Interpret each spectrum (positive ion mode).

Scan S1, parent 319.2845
89.060 (100), 71.085 (35, C5H11+), 85.101 (13, C6H13+), 246.113 (6), 88.893 (5), 94.867 (5)
Call: Likely Triethylene Glycol Monododecyl Ether, CCCCCCCCCCCCOCCOCCOCCO or a close isomer (C18H38O4, [M+H]+). Class: Organooxygen compounds. RT 836 s.
Ranked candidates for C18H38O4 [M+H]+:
Triethylene Glycol Monododecyl Ether, CCCCCCCCCCCCOCCOCCOCCO 70%
2-[2-[2-(9-methylundecoxy)ethoxy]ethoxy]ethanol, CCC(C)CCCCCCCCOCCOCCOCCO 4%
not listed 26%

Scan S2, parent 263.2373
67.054 (100, C5H7+), 81.070 (98, C6H9+), 95.086 (92, C7H11+), 109.102 (30, C8H13+), 93.070 (26, C7H9+), 55.054 (26, C4H7+), 79.055 (22, C6H7+), 69.070 (16, C5H9+), 91.055 (15, C7H7+), 107.086 (12, C8H11+), 105.070 (11, C8H9+), 121.102 (11, C9H13+), 83.086 (10, C6H11+), 57.070 (10, C4H9+), 133.102 (9), 123.118 (9, C9H15+), 119.086 (8, C9H11+), 147.118 (6, C11H15+), 97.065 (5, C6H9O+), 161.134 (5), 135.117 (4, C10H15+), 149.133 (4)
Call: The ion is C18H31O+. Class: Fatty Acyls. RT 846 s.

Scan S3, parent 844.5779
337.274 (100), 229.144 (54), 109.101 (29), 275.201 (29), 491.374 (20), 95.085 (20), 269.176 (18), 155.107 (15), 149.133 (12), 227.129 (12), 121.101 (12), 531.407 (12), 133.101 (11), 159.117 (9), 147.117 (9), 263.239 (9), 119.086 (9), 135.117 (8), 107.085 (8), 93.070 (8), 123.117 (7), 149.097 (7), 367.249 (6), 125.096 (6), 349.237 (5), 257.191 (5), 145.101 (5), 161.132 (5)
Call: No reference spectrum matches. No confident formula. Small ions: 159.117 C12H15+, 155.107 C9H15O2+, 149.133 C11H17+, 149.097 C10H13O+, 147.117 C11H15+, 135.117 C10H15+, 133.101 C10H13+, 125.096 C8H13O+, 123.117 C9H15+, 121.101 C9H13+, 119.086 C9H11+, 109.101 C8H13+, 107.085 C8H11+, 95.085 C7H11+, 93.070 C7H9+. RT 858 s.

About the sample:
Species: Piper
Acquired on: Orbitrap ID-X
Preparation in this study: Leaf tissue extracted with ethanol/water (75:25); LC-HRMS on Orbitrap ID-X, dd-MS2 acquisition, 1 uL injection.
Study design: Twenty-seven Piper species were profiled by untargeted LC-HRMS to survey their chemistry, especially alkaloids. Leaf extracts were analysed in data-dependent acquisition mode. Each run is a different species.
This injection: material: leaf; method: LC-HRMS Orbitrap ID-X, dd-MS2, 1 uL injection; extract: ethanol/water 75:25
Project: Piper Plants LC-HRMS Screening
Accession: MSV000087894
